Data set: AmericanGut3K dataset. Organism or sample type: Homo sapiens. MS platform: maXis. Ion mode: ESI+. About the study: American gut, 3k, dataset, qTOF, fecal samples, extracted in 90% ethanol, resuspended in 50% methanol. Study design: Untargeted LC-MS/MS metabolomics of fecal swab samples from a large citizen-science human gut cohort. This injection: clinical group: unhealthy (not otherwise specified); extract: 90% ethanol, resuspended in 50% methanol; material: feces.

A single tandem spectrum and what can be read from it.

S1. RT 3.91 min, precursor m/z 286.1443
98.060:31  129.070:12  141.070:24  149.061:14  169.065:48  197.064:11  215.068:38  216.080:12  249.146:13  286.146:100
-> Small ions: 141.070 C11H9+, 129.070 C10H9+.
